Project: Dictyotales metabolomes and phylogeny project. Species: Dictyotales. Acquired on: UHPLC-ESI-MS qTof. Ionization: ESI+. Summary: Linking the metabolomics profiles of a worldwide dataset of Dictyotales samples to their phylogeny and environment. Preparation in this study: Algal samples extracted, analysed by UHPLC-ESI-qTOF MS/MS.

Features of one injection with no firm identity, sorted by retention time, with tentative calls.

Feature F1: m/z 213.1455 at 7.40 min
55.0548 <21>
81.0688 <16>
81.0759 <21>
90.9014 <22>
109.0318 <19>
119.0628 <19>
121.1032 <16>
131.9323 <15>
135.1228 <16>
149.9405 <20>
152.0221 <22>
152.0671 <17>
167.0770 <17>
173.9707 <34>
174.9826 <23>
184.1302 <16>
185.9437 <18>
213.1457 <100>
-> Ion formula C10H22NaO3+; adduct and structure open. Another ion of the same compound would help confirm this. Much of the strong signal is not assigned to this ion.

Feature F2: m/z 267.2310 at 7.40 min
79.0562 <8>
85.0281 <100> C4H5O2+
85.1003 <9> C6H13+
86.0310 <10>
93.0669 <8>
95.0489 <10> C6H7O+
97.0638 <12>
105.0722 <12>
110.9948 <8>
113.0577 <7>
135.1176 <10> C10H15+
135.9360 <8>
150.0915 <11>
153.1243 <9>
159.0074 <10>
167.1051 <8>
242.8878 <7>
267.2315 <21> C17H31O2+ precursor
-> Best ion formula, uncertain: C17H31O2+. (p = 0.87).
Candidates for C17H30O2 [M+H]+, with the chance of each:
- Hydroprene, CCOC(=O)C=C(C)C=CCC(C)CCCC(C)C 0.46
- other 0.54

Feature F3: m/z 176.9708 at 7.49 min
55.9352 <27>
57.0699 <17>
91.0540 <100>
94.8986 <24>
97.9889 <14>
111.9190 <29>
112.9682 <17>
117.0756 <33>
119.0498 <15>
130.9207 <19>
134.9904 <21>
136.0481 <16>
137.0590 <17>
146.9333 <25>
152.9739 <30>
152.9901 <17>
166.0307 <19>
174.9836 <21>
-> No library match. Formula: undetermined.

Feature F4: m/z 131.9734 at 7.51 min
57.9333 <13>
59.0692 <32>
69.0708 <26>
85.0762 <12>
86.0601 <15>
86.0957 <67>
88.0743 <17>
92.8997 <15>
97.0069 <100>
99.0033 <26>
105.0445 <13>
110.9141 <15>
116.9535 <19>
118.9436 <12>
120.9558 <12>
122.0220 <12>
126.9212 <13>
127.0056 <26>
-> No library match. Formula: undetermined.

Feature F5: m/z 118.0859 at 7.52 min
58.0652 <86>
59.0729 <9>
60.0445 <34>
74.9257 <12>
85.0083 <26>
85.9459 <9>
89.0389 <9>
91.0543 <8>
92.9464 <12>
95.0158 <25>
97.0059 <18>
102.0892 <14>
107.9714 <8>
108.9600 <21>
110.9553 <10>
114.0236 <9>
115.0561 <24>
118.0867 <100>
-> Ion formula C5H12NO2+; adduct and structure open.

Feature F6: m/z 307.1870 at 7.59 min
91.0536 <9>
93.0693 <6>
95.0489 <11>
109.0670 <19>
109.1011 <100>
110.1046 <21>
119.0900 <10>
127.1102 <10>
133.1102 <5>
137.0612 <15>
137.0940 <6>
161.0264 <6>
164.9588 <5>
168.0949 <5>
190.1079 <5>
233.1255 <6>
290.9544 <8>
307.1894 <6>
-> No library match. Formula: undetermined. Small ions: 109.1011 C8H13+, 93.0693 C7H9+, 91.0536 C7H7+.

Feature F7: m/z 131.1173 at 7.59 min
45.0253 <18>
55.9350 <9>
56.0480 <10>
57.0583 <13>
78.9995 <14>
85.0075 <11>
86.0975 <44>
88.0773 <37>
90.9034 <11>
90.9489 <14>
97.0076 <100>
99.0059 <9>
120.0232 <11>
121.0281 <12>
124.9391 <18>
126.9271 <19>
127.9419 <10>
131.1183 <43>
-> Best ion formula, uncertain: C6H15N2O+. Much of the strong signal is not assigned to this ion.

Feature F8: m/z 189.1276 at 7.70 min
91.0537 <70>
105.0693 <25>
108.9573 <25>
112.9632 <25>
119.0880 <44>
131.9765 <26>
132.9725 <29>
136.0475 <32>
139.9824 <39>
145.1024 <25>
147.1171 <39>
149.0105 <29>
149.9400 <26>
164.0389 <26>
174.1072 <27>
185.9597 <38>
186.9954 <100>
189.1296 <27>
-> Best ion formula, uncertain: C13H17O+. Much of the strong signal is not assigned to this ion.

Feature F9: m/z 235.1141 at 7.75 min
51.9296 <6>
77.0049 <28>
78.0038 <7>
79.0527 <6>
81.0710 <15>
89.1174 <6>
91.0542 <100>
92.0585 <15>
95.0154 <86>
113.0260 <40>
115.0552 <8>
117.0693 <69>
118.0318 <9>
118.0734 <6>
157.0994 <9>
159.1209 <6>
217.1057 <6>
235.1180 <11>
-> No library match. Formula: undetermined. Small ions: 117.0693 C9H9+, 91.0542 C7H7+. Often a marker: 91.0542 (benzyl or tropylium); isomers are possible.

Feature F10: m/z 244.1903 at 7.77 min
79.0534 <17> C6H7+
81.0697 <44> C6H9+
83.0856 <39> C6H11+
93.0714 <19>
95.0851 <54> C7H11+
97.1006 <29> C7H13+
107.0859 <22> C8H11+
111.0811 <21> C7H11O+
114.0917 <29> C6H12NO+
120.0803 <21> C8H10N+
121.1002 <24> C9H13+
124.1118 <26> C8H14N+
163.1480 <50> C12H19+ (CH7NO3 lost)
180.1729 <80>
181.1565 <33>
198.1851 <38> C12H24NO+ (CH2O2 lost)
226.1823 <100>
227.1829 <39>
-> Likely formula C13H25NO3 ([M+H]+, ion C13H26NO3+). Class: Fatty Acyls. (p = 0.93).
Candidates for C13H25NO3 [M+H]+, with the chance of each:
- 13-amino-13-oxotridecanoic acid, NC(=O)CCCCCCCCCCCC(=O)O (in silico) 0.21
- other 0.79

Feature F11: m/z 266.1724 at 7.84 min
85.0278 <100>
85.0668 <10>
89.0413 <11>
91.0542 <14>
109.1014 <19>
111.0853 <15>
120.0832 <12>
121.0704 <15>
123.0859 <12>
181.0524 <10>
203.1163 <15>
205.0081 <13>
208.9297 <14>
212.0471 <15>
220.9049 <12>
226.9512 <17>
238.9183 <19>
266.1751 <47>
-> Ion formula C13H25NNaO3+; adduct and structure open. Another ion of the same compound would help confirm this.

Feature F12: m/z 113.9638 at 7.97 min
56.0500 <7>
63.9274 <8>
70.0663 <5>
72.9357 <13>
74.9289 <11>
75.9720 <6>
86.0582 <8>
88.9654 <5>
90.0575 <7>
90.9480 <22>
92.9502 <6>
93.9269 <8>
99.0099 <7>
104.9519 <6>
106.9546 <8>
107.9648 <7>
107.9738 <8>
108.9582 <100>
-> Reads as inorganic or metal-containing ion. (p = 0.65)

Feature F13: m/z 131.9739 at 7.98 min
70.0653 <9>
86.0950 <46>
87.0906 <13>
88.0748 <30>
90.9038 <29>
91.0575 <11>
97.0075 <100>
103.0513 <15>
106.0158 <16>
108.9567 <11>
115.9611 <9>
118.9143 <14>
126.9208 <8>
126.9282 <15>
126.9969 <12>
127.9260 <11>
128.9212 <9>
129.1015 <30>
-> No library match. Formula: undetermined.

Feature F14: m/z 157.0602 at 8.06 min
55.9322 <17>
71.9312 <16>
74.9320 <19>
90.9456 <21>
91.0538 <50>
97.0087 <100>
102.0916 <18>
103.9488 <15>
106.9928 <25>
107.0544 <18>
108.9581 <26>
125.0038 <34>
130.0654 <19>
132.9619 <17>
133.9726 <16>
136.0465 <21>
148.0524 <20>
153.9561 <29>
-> Best ion formula, uncertain: C6H9N2O3+. Much of the strong signal is not assigned to this ion.

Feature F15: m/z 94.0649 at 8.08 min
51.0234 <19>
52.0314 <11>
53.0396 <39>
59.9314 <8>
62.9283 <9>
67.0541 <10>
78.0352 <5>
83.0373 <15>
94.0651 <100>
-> Best ion formula, uncertain: C6H8N+. A better scan would help confirm this.
